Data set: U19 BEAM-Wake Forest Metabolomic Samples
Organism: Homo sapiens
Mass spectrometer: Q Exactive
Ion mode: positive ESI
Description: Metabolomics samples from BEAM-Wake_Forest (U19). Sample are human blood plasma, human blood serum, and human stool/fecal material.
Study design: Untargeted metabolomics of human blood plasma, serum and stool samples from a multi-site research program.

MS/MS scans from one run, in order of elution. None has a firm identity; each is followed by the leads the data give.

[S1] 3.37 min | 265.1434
85.0649  341 C5H9O+, 93.0699  494 C7H9+, 99.0441  432 C5H7O2+, 107.0493  604 C7H7O+, 109.0650  355 C7H9O+
119.0857  279 C9H11+, 121.0650  293 C8H9O+, 122.0715  999, 123.0807  238 C8H11O+, 133.0652  301 C9H9O+
135.0808  268 C9H11O+, 144.0480  251, 147.0806  327 C10H11O+, 149.0824  298, 149.0962  262 C10H13O+
151.0757  253 C9H11O2+, 159.0804  290 C11H11O+, 165.0549  567 C9H9O3+, 165.0912  987 C10H13O2+, 180.0786  298 C10H12O3+•
247.1330  274 C15H19O3+ (loss of H2O), 265.1431  470 C15H21O4+ (precursor)
Result: Ion formula C15H21O4+; adduct and structure open. Estimated probability 1.00.

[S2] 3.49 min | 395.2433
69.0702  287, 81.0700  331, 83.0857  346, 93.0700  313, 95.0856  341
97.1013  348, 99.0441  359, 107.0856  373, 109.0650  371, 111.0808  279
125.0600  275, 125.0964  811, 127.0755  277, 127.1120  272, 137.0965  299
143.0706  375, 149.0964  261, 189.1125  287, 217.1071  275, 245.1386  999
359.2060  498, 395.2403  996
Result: Small ions: 149.0964 C10H13O+, 143.0706 C7H11O3+, 137.0965 C9H13O+, 127.1120 C8H15O+, 127.0755 C7H11O2+, 125.0964 C8H13O+, 125.0600 C7H9O2+, 111.0808 C7H11O+, 109.0650 C7H9O+, 107.0856 C8H11+, 99.0441 C5H7O2+, 97.1013 C7H13+, 95.0856 C7H11+, 93.0700 C7H9+, 83.0857 C6H11+, 81.0700 C6H9+, 69.0702 C5H9+.

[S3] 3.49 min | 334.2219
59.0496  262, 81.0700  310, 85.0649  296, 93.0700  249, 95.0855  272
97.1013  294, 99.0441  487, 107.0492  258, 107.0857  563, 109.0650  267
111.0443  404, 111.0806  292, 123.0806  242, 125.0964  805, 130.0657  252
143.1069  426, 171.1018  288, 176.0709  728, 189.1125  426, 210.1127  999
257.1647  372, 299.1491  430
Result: Small ions: 171.1018 C9H15O3+, 143.1069 C8H15O2+, 130.0657 C9H8N+, 125.0964 C8H13O+, 123.0806 C8H11O+, 111.0806 C7H11O+, 111.0443 C6H7O2+, 109.0650 C7H9O+, 107.0857 C8H11+, 107.0492 C7H7O+, 99.0441 C5H7O2+, 97.1013 C7H13+, 95.0855 C7H11+, 93.0700 C7H9+, 85.0649 C5H9O+, 81.0700 C6H9+, 59.0496 C3H7O+. Tentative formulas, best first: C16H32NO6+ (82% of fragment height).

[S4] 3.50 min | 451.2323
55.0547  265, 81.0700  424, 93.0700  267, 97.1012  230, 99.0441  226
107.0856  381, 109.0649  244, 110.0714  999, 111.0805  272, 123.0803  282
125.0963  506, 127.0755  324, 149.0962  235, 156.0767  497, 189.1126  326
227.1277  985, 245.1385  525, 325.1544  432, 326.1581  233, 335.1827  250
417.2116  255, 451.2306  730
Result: Small ions: 156.0767 C6H10N3O2+, 149.0962 C10H13O+, 127.0755 C7H11O2+, 125.0963 C8H13O+, 123.0803 C8H11O+, 111.0805 C7H11O+, 110.0714 C5H8N3+, 109.0649 C7H9O+, 107.0856 C8H11+, 99.0441 C5H7O2+, 97.1012 C7H13+, 93.0700 C7H9+, 81.0700 C6H9+, 55.0547 C4H7+.

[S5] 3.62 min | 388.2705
55.0548  228 C4H7+, 81.0700  325 C6H9+, 83.0493  382 C5H7O+, 83.0857  283 C6H11+, 89.0597  342 C4H9O2+
93.0700  239 C7H9+, 95.0856  218 C7H11+, 99.0442  470 C5H7O2+, 107.0857  471 C8H11+, 109.0649  277 C7H9O+
109.1014  230 C8H13+, 111.0806  244 C7H11O+, 119.0857  253 C9H11+, 121.1015  279 C9H13+, 123.0807  275 C8H11O+
125.0964  518 C8H13O+, 133.1017  219 C10H13+, 151.1118  223 C10H15O+, 167.1069  279 C10H15O2+, 217.0813  999
317.2113  241 C20H29O3+ (loss of H9NO3), 335.2209  247
Result: Ion formula probably C20H38NO6+. Estimated probability 0.59.

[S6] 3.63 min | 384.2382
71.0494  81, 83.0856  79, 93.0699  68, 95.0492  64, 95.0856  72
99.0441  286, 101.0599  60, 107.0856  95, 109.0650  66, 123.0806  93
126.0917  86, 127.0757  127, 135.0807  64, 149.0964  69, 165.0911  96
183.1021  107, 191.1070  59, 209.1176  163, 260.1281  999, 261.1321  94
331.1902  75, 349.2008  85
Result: Ion formula probably C20H34NO6+. Much of the strong signal is not assigned to this ion.

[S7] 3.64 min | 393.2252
59.0496  280 C3H7O+, 71.0494  241 C4H7O+, 81.0700  390 C6H9+, 83.0857  250 C6H11+, 85.0648  241 C5H9O+
93.0699  361 C7H9+, 95.0855  370 C7H11+, 99.0441  328 C5H7O2+, 107.0857  324 C8H11+, 109.0649  293 C7H9O+
109.1012  239 C8H13+, 111.0804  235 C7H11O+, 121.1014  350 C9H13+, 123.0806  300 C8H11O+, 125.0963  505 C8H13O+
127.0756  231 C7H11O2+, 127.1120  268 C8H15O+, 141.0914  236 C8H13O2+, 149.0235  331 C8H5O3+, 149.0964  301 C10H13O+
153.0912  252 C9H13O2+, 393.2248  999 C20H34NaO6+ (precursor)
Result: Ion formula probably C20H34NaO6+. Estimated probability 0.82.

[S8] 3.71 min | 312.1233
69.0702  170 C5H9+, 81.0700  281 C6H9+, 83.0493  200 C5H7O+, 83.0857  165 C6H11+, 93.0699  338 C7H9+
95.0856  345 C7H11+, 105.0700  188 C8H9+, 107.0493  999 C7H7O+, 107.0856  411 C8H11+, 109.1014  241 C8H13+
119.0858  170 C9H11+, 121.1014  318 C9H13+, 123.0805  171 C8H11O+, 125.0964  365 C8H13O+, 133.1015  176 C10H13+
135.1171  257, 149.0599  270 C9H9O2+, 149.0964  189 C10H13O+, 160.0758  210 C10H10NO+, 188.0710  227 C11H10NO2+
206.0815  571 C11H12NO3+, 277.2163  242
Result: Likely formula C18H17NO4 ([M+H]+, ion C18H18NO4+). Estimated probability 0.88.

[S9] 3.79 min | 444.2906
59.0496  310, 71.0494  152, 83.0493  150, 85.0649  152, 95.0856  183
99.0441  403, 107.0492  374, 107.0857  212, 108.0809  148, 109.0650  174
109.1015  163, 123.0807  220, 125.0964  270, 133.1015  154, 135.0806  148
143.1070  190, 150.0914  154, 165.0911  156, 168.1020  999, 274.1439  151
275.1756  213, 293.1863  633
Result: Small ions: 150.0914 C9H12NO+, 143.1070 C8H15O2+, 135.0806 C9H11O+, 133.1015 C10H13+, 125.0964 C8H13O+, 123.0807 C8H11O+, 109.1015 C8H13+, 109.0650 C7H9O+, 108.0809 C7H10N+, 107.0857 C8H11+, 107.0492 C7H7O+, 99.0441 C5H7O2+, 95.0856 C7H11+, 85.0649 C5H9O+, 83.0493 C5H7O+, 71.0494 C4H7O+, 59.0496 C3H7O+.

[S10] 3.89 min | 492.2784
83.0857  238 C6H11+, 97.1012  204 C7H13+, 99.0441  196 C5H7O2+, 107.0855  233 C8H11+, 109.1013  310 C8H13+
111.0804  219 C7H11O+, 125.0964  380 C8H13O+, 133.1015  550 C10H13+, 151.1119  304 C10H15O+, 161.0962  220 C11H13O+
189.1125  295 C9H17O4+, 191.1068  229 C12H15O2+, 213.1126  519 C11H17O4+, 227.1277  999 C12H19O4+, 231.1228  392 C11H19O5+
245.1383  513 C12H21O5+, 253.1431  329 C14H21O4+, 271.1540  245 C14H23O5+, 283.1533  234, 289.1648  265 C14H25O6+
441.2483  193, 459.2580  312
Result: Ion formula probably C23H42NO10+. This scan alone may not settle the call. Estimated probability 0.72.

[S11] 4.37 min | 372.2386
81.0700  131 C6H9+, 90.9767  129, 93.0699  128 C7H9+, 95.0856  129 C7H11+, 107.0856  570 C8H11+
109.1013  82 C8H13+, 111.0806  85 C7H11O+, 115.0868  251, 119.0857  109 C9H11+, 121.1013  139 C9H13+
125.0964  99 C8H13O+, 133.1015  86 C10H13+, 135.1169  87 C10H15+, 145.1014  71 C11H13+, 149.0962  158 C10H13O+
159.1169  163 C12H15+, 161.1323  93 C12H17+, 167.1068  999 C10H15O2+, 168.1101  107, 171.1018  80 C9H15O3+
189.1122  98 C9H17O4+, 355.2634  226
Result: Likely formula C19H30O6 ([M+NH4]+, ion C19H34NO6+). Estimated probability 0.88.

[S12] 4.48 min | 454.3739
55.0548  180 C4H7+, 57.0705  134 C4H9+, 69.0702  576 C5H9+, 71.0496  91 C4H7O+, 81.0702  155 C6H9+
83.0856  281 C6H11+, 85.1013  168 C6H13+, 89.0597  999 C4H9O2+, 95.0856  146 C7H11+, 97.1012  288 C7H13+
109.1014  183 C8H13+, 111.1169  335 C8H15+, 121.1014  91 C9H13+, 123.1172  92 C9H15+, 125.1328  141 C9H17+
133.0862  781 C6H13O3+, 135.0809  94 C9H11O+, 177.1125  140 C8H17O4+, 239.1490  455 C10H23O6+, 413.2661  298
414.2693  149, 419.3376  187 C23H47O6+ (loss of H2O + NH3)
Result: Likely formula C23H48O7 ([M+NH4]+, ion C23H52NO7+). Estimated probability 0.81.

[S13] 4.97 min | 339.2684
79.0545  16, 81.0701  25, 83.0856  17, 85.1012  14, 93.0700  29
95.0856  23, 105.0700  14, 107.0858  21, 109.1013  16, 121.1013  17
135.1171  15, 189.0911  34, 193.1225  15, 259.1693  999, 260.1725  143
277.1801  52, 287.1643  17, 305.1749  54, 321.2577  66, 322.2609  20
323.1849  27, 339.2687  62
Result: Ion formula probably C24H35O+. This scan alone may not settle the call. Much of the strong signal is not assigned to this ion.

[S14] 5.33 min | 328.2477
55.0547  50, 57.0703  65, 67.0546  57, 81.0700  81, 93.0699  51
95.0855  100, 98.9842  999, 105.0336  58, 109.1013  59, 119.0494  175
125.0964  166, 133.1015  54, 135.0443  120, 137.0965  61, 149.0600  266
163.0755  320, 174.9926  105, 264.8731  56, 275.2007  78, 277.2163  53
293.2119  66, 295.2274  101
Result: Likely formula C18H30O4 ([M+NH4]+, ion C18H34NO4+).

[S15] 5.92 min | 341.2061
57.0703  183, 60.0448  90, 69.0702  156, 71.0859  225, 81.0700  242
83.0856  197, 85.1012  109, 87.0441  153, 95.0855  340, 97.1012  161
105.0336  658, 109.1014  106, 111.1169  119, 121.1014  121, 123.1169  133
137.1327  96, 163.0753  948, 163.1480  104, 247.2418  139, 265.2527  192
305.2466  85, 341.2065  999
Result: Small ions: 163.1480 C12H19+, 137.1327 C10H17+, 123.1169 C9H15+, 121.1014 C9H13+, 111.1169 C8H15+, 109.1014 C8H13+, 97.1012 C7H13+, 95.0855 C7H11+, 87.0441 C4H7O2+, 85.1012 C6H13+, 83.0856 C6H11+, 81.0700 C6H9+, 71.0859 C5H11+, 69.0702 C5H9+, 60.0448 C2H6NO+, 57.0703 C4H9+. Tentative formulas, best first: C17H29N2O5+ (91% of fragment height).

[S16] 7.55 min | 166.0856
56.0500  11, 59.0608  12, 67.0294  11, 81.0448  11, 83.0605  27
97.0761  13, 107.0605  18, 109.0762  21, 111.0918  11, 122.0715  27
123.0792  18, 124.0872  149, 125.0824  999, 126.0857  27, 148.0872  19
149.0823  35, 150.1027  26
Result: Ion formula probably C9H12NO2+. Possibly formed in the source.

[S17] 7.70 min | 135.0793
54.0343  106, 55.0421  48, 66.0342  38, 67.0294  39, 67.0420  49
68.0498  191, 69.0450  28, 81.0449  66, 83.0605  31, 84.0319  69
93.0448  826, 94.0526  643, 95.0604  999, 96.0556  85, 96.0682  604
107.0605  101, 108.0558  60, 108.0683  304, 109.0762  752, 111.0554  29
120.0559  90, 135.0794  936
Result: Precursor loses HCN to 108.0683. Small ions: 120.0559 C6H6N3+, 108.0558 C5H6N3+, 107.0605 C6H7N2+, 96.0556 C4H6N3+, 95.0604 C5H7N2+, 93.0448 C5H5N2+, 81.0449 C4H5N2+, 68.0498 C4H6N+.
